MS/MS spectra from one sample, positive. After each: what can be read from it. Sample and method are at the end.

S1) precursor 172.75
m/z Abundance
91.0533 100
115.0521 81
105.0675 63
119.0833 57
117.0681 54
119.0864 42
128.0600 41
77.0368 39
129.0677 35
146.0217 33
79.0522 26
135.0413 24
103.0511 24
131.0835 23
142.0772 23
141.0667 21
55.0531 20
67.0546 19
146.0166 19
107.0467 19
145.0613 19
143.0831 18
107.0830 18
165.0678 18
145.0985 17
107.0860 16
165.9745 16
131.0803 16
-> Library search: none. No confident formula. tR 20.3 min.

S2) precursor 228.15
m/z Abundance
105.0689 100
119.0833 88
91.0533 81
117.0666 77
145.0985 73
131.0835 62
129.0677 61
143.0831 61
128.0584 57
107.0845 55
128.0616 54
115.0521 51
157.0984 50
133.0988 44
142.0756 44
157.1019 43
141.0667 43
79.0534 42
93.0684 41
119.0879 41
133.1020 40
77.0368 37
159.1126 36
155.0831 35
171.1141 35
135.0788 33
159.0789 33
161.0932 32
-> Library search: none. No confident formula. tR 20.3 min.

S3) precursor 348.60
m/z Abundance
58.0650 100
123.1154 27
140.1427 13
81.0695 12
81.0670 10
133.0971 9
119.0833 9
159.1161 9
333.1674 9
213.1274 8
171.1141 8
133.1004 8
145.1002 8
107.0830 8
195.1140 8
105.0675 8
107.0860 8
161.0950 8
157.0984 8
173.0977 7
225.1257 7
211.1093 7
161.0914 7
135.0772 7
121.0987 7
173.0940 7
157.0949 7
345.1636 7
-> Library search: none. No confident formula. By mass alone: 107.0860 C8H11+, 81.0695 C6H9+, 58.0650 C3H8N+. tR 20.3 min.

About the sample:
Organism listed for the study: Water
Method: in-house method, reversed-phase LC-HRMS
Material: drinking water passive sampler extract
Tags: Network
